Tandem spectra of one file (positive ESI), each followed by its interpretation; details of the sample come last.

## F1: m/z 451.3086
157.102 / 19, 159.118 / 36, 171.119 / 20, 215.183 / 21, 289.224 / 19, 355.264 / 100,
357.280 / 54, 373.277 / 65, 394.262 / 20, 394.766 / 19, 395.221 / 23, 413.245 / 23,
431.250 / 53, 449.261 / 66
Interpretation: Ion formula probably C26H43O6+. Observed at 5.9 min.
Peak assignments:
- 157.102: C12H13+
- 159.118: C12H15+
- 171.119: C13H15+
- 215.183: C16H23+
- 355.264: C24H35O2+ (C2H8O4 lost)
- 357.280: C24H37O2+ (C2H6O4 lost)
- 373.277: C24H37O3+ (C2H6O3 lost)

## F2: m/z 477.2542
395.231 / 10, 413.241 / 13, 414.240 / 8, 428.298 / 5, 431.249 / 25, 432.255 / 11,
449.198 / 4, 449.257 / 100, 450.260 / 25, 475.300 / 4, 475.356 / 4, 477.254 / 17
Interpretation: Mass differences fit CO to 449.257, CH2O2 to 431.249, CH2O2 + H2O to 413.241. Observed at 5.9 min.

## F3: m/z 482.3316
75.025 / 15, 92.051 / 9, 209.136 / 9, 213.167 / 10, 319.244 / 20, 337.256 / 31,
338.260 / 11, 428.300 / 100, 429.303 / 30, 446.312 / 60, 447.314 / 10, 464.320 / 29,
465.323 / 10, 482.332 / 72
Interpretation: Tentatively CSCCNC(=O)CCC(C)C1CCC2C3C(O)CC4CC(O)CCC4(C)C3CC(O)C12C or a related isomer (C27H47NO4S, [M+H]+). Likely class: Steroids and steroid derivatives. Observed at 5.9 min.
Candidates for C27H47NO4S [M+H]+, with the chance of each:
- CSCCNC(=O)CCC(C)C1CCC2C3C(O)CC4CC(O)CCC4(C)C3CC(O)C12C: 0.41
- CSCCNC(=O)CCC(C)C1CCC2C3C(O)C(O)C4CC(O)CCC4(C)C3CCC12C: 0.12
- none of these: 0.47
Peak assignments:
- 92.051: C6H6N+
- 428.300: C27H42NOS+ (3 H2O lost)
- 446.312: C27H44NO2S+ (2 H2O lost)
- 464.320: C27H46NO3S+ (H2O lost)
- 482.332: C27H48NO4S+ (precursor)

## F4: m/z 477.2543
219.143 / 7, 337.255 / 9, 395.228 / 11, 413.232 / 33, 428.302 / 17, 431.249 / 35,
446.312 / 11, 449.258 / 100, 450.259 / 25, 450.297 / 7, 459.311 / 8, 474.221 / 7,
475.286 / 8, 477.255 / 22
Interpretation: Mass differences fit CO to 449.258, CH2O2 to 431.249. Observed at 5.9 min.

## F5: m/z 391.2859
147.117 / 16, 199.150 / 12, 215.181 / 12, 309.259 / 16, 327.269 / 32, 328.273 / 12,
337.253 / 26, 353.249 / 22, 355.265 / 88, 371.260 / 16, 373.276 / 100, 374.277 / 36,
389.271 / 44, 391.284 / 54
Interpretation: Tentatively cholic acid, CC(CCC(=O)O)C1CCC2C3C(O)CC4CC(O)CCC4(C)C3CC(O)C12C or a related isomer (C24H40O5, [M+H-H2O]+). Likely class: Steroids and steroid derivatives. Observed at 5.9 min.
Candidates, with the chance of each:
- 3beta-Hydroxy-11-oxo-5beta-cholan-24-oic Acid, CC(CCC(=O)O)C1CCC2C3CCC4CC(O)CCC4(C)C3C(=O)CC12C as [M+H]+: 0.06
- cholic acid, CC(CCC(=O)O)C1CCC2C3C(O)CC4CC(O)CCC4(C)C3CC(O)C12C as [M+H-H2O]+: 0.04
- 3a,7k-chenodeoxy-cholic-acid, CC(CCC(=O)O)C1CCC2C3C(=O)CC4CC(O)CCC4(C)C3CCC12C as [M+H]+: 0.04
- none of these: 0.86
Peak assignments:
- 147.117: C11H15+
- 199.150: C15H19+ (C9H20O4 lost)
- 215.181: C16H23+ (C8H16O4 lost)
- 309.259: C23H33+ (CH6O4 lost)
- 327.269: C23H35O+ (CH2O2 + H2O lost)
- 337.253: C24H33O+ (3 H2O lost)
- 355.265: C24H35O2+ (2 H2O lost)
- 373.276: C24H37O3+ (H2O lost)
- 391.284: C24H39O4+ (precursor)

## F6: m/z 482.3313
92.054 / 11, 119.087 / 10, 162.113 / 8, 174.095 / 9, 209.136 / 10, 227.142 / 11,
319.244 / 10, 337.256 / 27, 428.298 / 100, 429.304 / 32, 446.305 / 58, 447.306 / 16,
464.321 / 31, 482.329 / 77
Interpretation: Tentatively CSCCNC(=O)CCC(C)C1CCC2C3C(O)CC4CC(O)CCC4(C)C3CC(O)C12C or a related isomer (C27H47NO4S, [M+H]+). Likely class: Steroids and steroid derivatives. Observed at 5.9 min.
Candidates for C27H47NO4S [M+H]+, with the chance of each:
- CSCCNC(=O)CCC(C)C1CCC2C3C(O)CC4CC(O)CCC4(C)C3CC(O)C12C: 0.41
- CSCCNC(=O)CCC(C)C1CCC2C3C(O)C(O)C4CC(O)CCC4(C)C3CCC12C: 0.12
- none of these: 0.47
Peak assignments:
- 92.054: C3H10NS+
- 119.087: C9H11+
- 162.113: C7H16NO3+
- 174.095: C8H16NOS+
- 227.142: C16H19O+
- 428.298: C27H42NOS+ (3 H2O lost)
- 464.321: C27H46NO3S+ (H2O lost)
- 482.329: C27H48NO4S+ (precursor)

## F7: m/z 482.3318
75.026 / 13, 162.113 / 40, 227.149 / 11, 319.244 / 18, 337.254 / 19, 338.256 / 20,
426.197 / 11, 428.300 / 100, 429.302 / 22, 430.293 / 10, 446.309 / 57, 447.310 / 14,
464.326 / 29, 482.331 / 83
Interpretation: Tentatively CSCCNC(=O)CCC(C)C1CCC2C3C(O)CC4CC(O)CCC4(C)C3CC(O)C12C or a related isomer (C27H47NO4S, [M+H]+). Likely class: Steroids and steroid derivatives. Observed at 6.0 min.
Candidates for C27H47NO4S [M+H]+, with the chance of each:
- CSCCNC(=O)CCC(C)C1CCC2C3C(O)CC4CC(O)CCC4(C)C3CC(O)C12C: 0.41
- CSCCNC(=O)CCC(C)C1CCC2C3C(O)C(O)C4CC(O)CCC4(C)C3CCC12C: 0.12
- none of these: 0.47
Peak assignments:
- 75.026: C3H7S+
- 162.113: C7H16NO3+
- 227.149: C13H23OS+
- 338.256: C20H36NOS+ (C7H12O3 lost)
- 428.300: C27H42NOS+ (3 H2O lost)
- 446.309: C27H44NO2S+ (2 H2O lost)
- 464.326: C27H46NO3S+ (H2O lost)
- 482.331: C27H48NO4S+ (precursor)

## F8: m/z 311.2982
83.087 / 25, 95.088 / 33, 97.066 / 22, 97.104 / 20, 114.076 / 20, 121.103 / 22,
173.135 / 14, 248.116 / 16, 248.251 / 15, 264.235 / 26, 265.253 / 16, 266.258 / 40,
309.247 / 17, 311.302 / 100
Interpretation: Low-mass fragments fit 95.088 C7H11+, 83.087 C6H11+. Observed at 6.0 min.

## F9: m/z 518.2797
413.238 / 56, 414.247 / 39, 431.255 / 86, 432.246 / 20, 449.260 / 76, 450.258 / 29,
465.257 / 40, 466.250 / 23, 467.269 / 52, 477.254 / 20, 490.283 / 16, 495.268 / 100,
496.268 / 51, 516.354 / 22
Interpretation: Mass differences fit CO to 490.283. Observed at 6.0 min.

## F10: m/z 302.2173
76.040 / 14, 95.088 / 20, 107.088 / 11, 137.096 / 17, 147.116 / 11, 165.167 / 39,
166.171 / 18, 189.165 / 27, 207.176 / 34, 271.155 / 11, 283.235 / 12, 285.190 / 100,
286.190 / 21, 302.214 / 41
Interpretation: Ion formula probably C16H32NO2S+. This scan alone may not settle the call. Observed at 6.0 min.
Peak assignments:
- 76.040: C2H6NO2+
- 95.088: C7H11+
- 107.088: C8H11+ (C8H21NO2S lost)
- 137.096: C9H13O+ (C7H19NOS lost)
- 147.116: C11H15+ (C5H17NO2S lost)
- 189.165: C14H21+ (C2H11NO2S lost)
- 207.176: C14H23O+ (C2H9NOS lost)
- 285.190: C16H29O2S+ (NH3 lost)
- 302.214: C16H32NO2S+ (precursor)

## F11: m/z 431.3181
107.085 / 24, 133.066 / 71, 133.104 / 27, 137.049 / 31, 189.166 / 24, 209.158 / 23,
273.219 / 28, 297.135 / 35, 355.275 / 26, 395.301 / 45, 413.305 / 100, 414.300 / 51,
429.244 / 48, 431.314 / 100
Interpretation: Ion formula probably C27H43O4+. Observed at 6.1 min.

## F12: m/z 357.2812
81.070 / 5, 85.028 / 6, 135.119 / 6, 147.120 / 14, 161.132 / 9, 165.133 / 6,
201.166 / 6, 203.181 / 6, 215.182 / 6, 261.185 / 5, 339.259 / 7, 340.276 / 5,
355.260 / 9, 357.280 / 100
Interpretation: Ion formula probably C24H37O2+. May be an in-source fragment. Observed at 6.1 min.

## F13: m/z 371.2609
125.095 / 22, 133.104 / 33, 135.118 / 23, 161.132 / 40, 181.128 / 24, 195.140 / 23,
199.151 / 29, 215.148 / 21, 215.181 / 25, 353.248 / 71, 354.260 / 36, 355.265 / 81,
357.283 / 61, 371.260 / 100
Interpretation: Ion formula probably C24H35O3+. Observed at 6.1 min.

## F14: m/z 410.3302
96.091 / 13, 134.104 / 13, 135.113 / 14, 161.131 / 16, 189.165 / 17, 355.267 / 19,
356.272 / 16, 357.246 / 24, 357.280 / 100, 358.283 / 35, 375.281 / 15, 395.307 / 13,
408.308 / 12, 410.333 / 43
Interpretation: Ion formula probably C24H44NO4+. Observed at 6.1 min.

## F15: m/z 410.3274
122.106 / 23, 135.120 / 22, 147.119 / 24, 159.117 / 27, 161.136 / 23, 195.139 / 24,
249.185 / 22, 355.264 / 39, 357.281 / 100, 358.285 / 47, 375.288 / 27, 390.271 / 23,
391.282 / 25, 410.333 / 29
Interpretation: Tentatively ChenoDeoxyCholic acid, CC(CCC(=O)O)C1CCC2C3C(O)CC4CC(O)CCC4(C)C3CCC12C or a related isomer (C24H40O4, [M+NH4]+). Observed at 6.2 min.

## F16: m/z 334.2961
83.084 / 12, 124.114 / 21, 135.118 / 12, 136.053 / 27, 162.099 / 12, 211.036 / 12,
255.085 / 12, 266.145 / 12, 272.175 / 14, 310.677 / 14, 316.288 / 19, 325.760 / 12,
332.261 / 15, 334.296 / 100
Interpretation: Ion formula probably C18H40NO4+. This scan alone may not settle the call. Observed at 6.2 min.

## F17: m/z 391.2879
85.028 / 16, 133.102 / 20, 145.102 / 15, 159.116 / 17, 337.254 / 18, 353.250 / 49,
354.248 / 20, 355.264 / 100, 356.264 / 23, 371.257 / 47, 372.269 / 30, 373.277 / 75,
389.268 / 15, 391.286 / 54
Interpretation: Ion formula probably C24H39O4+. Likely class: Steroids and steroid derivatives. Observed at 6.2 min.
Candidates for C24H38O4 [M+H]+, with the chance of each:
- CC(CCC(=O)O)C1CCC2C3CC(=O)C4CC(O)CCC4(C)C3CCC12C: 0.04
- 3beta,12alpha-Dihydroxychol-5-en-24-oic Acid, CC(CCC(=O)O)C1CCC2C3CC=C4CC(O)CCC4(C)C3CC(O)C12C: 0.04
- 7alpha-hydroxy-3-oxo-5beta-cholan-24-oate, CC(CCC(=O)O)C1CCC2C3C(O)CC4CC(=O)CCC4(C)C3CCC12C: 0.04
- 3beta-Hydroxy-11-oxo-5beta-cholan-24-oic Acid, CC(CCC(=O)O)C1CCC2C3CCC4CC(O)CCC4(C)C3C(=O)CC12C: 0.03
- none of these: 0.85
Peak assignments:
- 85.028: C4H5O2+
- 133.102: C10H13+
- 145.102: C11H13+
- 159.116: C12H15+
- 337.254: C24H33O+ (3 H2O lost)
- 355.264: C24H35O2+ (2 H2O lost)
- 373.277: C24H37O3+ (H2O lost)
- 391.286: C24H39O4+ (precursor)

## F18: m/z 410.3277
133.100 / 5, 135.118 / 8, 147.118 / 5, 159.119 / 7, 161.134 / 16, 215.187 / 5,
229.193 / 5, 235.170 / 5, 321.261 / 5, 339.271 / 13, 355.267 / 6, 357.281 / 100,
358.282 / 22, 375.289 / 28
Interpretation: Likely ChenoDeoxyCholic acid, CC(CCC(=O)O)C1CCC2C3C(O)CC4CC(O)CCC4(C)C3CCC12C or a close isomer (C24H40O4, [M+NH4]+). Likely class: Steroids and steroid derivatives. Observed at 6.2 min.
Candidates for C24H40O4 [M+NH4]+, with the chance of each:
- Deoxycholic acid, CC(CCC(=O)O)C1CCC2C3CCC4CC(O)CCC4(C)C3CC(O)C12C: 0.20
- Hyodeoxycholic acid, CC(CCC(=O)O)C1CCC2C3CC(O)C4CC(O)CCC4(C)C3CCC12C: 0.12
- ChenoDeoxyCholic acid, CC(CCC(=O)O)C1CCC2C3C(O)CC4CC(O)CCC4(C)C3CCC12C: 0.08
- 11beta,12beta-Dihydroxy-5beta-cholan-24-oic Acid, CC(CCC(=O)O)C1CCC2C3CCC4CCCCC4(C)C3C(O)C(O)C12C: 0.07
- CC(CCC(=O)O)C1CCC2C3CCC4CC(O)CCC4(C)C3C(O)CC12C: 0.06
- none of these: 0.47
Peak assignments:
- 135.118: C10H15+
- 147.118: C11H15+
- 159.119: C12H15+
- 161.134: C12H17+
- 235.170: C15H23O2+ (C9H21NO2 lost)
- 321.261: C24H33+ (H11NO4 lost)
- 339.271: C24H35O+ (H9NO3 lost)
- 357.281: C24H37O2+ (2 H2O + NH3 lost)
- 375.289: C24H39O3+ (H2O + NH3 lost)

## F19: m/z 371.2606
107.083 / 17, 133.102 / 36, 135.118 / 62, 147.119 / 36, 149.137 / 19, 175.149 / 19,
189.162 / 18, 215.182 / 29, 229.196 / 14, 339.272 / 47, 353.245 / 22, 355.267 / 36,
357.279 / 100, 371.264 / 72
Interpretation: Ion formula probably C24H35O3+. Observed at 6.2 min.

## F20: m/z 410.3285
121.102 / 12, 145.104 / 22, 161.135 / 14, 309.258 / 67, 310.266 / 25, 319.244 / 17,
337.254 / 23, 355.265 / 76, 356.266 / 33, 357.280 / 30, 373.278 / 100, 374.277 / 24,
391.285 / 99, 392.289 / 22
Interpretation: Composition C24H44NO4+; not identified further. This scan alone may not settle the call. Some main peaks are unassigned, so the spectrum may be mixed. Observed at 6.2 min.

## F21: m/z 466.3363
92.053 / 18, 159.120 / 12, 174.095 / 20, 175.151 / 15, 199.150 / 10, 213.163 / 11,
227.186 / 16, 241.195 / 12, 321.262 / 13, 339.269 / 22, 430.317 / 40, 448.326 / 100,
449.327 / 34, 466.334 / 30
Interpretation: Ion formula probably C27H48NO3S+. This scan alone may not settle the call. Observed at 6.3 min.
Peak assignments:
- 92.053: C3H10NS+
- 174.095: C8H16NOS+
- 199.150: C15H19+
- 213.163: C16H21+
- 227.186: C14H27S+
- 241.195: C18H25+
- 339.269: C24H35O+ (C3H13NO2S lost)
- 430.317: C27H44NOS+ (2 H2O lost)
- 448.326: C27H46NO2S+ (H2O lost)
- 466.334: C27H48NO3S+ (precursor)

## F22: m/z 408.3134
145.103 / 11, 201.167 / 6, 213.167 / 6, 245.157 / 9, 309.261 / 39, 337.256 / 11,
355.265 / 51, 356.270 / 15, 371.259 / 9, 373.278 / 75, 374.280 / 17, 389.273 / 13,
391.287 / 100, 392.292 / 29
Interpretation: Tentatively 12-Ketolithocholic acid, CC(CCC(=O)O)C1CCC2C3CCC4CC(O)CCC4(C)C3CC(=O)C12C (C24H38O4, [M+NH4]+). Likely class: Steroids and steroid derivatives. Observed at 6.4 min.
Candidates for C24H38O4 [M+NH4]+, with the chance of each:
- 12-Ketolithocholic acid, CC(CCC(=O)O)C1CCC2C3CCC4CC(O)CCC4(C)C3CC(=O)C12C: 0.55
- 7beta-Hydroxy-12-oxo-5beta-cholan-24-oic Acid, CC(CCC(=O)O)C1CCC2C3C(O)CC4CCCCC4(C)C3CC(=O)C12C: 0.07
- 3a,7k-chenodeoxy-cholic-acid, CC(CCC(=O)O)C1CCC2C3C(=O)CC4CC(O)CCC4(C)C3CCC12C: 0.06
- none of these: 0.32
Peak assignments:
- 145.103: C11H13+
- 201.167: C15H21+
- 213.167: C16H21+ (C8H21NO4 lost)
- 309.261: C23H33+ (CH9NO4 lost)
- 337.256: C24H33O+ (H9NO3 lost)
- 355.265: C24H35O2+ (2 H2O + NH3 lost)
- 373.278: C24H37O3+ (H2O + NH3 lost)
- 391.287: C24H39O4+ (NH3 lost)

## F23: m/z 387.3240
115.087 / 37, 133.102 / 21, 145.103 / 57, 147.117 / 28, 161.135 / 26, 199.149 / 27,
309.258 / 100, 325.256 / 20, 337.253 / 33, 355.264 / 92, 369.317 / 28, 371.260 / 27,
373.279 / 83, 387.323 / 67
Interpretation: Ion C21H43N2O4+, likely [M+H]+ of C21H42N2O4; structure open. This scan alone may not settle the call. Observed at 6.4 min.
Candidates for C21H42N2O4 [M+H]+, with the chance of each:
- 3-hydroxyhexadecanoyl ornithine, CCCCCCCCCCCCCC(O)CC(=O)NC(CCCN)C(=O)O: 0.16
- none of these: 0.84
Peak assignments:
- 115.087: C5H11N2O+
- 133.102: C10H13+
- 145.103: C11H13+
- 147.117: C11H15+
- 161.135: C12H17+
- 199.149: C15H19+ (C6H24N2O4 lost)
- 309.258: C18H33N2O2+ (C3H10O2 lost)
- 369.317: C21H41N2O3+ (H2O lost)

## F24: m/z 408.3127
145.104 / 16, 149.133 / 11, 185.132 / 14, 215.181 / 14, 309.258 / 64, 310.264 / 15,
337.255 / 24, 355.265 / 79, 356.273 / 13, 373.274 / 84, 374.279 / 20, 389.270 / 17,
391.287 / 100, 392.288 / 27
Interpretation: Tentatively 12-Ketolithocholic acid, CC(CCC(=O)O)C1CCC2C3CCC4CC(O)CCC4(C)C3CC(=O)C12C (C24H38O4, [M+NH4]+). Likely class: Steroids and steroid derivatives. Observed at 6.4 min.
Candidates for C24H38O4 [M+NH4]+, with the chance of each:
- 12-Ketolithocholic acid, CC(CCC(=O)O)C1CCC2C3CCC4CC(O)CCC4(C)C3CC(=O)C12C: 0.55
- 7beta-Hydroxy-12-oxo-5beta-cholan-24-oic Acid, CC(CCC(=O)O)C1CCC2C3C(O)CC4CCCCC4(C)C3CC(=O)C12C: 0.07
- 3a,7k-chenodeoxy-cholic-acid, CC(CCC(=O)O)C1CCC2C3C(=O)CC4CC(O)CCC4(C)C3CCC12C: 0.06
- none of these: 0.32
Peak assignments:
- 145.104: C11H13+
- 149.133: C11H17+
- 185.132: C14H17+
- 215.181: C16H23+ (C8H19NO4 lost)
- 309.258: C23H33+ (CH9NO4 lost)
- 337.255: C24H33O+ (H9NO3 lost)
- 355.265: C24H35O2+ (2 H2O + NH3 lost)
- 373.274: C24H37O3+ (H2O + NH3 lost)
- 391.287: C24H39O4+ (NH3 lost)

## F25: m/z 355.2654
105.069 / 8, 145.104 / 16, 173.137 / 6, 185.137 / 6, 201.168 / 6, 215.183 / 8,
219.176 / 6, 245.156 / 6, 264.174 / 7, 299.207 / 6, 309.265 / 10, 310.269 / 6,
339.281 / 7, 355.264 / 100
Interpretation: Composition C24H35O2+; not identified further. This scan alone may not settle the call. Observed at 6.4 min.

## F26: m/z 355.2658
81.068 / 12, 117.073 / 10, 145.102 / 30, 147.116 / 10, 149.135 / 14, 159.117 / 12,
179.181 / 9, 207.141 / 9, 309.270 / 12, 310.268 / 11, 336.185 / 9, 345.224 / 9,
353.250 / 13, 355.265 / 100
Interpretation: Ion formula probably C24H35O2+. Observed at 6.4 min.

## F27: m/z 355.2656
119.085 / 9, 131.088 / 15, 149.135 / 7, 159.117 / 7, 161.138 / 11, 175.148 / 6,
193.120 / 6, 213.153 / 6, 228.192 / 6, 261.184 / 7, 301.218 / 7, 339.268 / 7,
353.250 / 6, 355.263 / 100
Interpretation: Ion formula probably C24H35O2+. Observed at 6.5 min.

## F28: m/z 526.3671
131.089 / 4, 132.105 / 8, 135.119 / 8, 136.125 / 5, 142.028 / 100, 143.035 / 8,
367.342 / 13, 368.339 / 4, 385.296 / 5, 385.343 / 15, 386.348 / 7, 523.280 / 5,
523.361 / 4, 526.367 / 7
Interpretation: Ion formula probably C29H53NO5P+. This scan alone may not settle the call. Observed at 6.5 min.
Candidates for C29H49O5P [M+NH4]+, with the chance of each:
- COP(=O)(O)C(=O)OC1CCC2(C)C(=CCC3C2CCC2(C)C(C(C)CCCC(C)C)CCC32)C1: 0.13
- none of these: 0.87
Peak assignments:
- 135.119: C10H15+
- 367.342: C27H43+ (C2H10NO5P lost)
- 526.367: C29H53NO5P+ (precursor)

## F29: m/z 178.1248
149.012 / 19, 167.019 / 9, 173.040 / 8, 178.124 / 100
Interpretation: Ion formula probably C11H16NO+. This scan alone may not settle the call. Observed at 6.6 min.

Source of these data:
Organism: Mus musculus
MS platform: maXis
Preparation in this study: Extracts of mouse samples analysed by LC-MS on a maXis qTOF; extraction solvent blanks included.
Model: MUP-uPA
Genotype: Cd8a knockout
Title: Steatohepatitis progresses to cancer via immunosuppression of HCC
Keywords: HCC, NAFLD, NASH
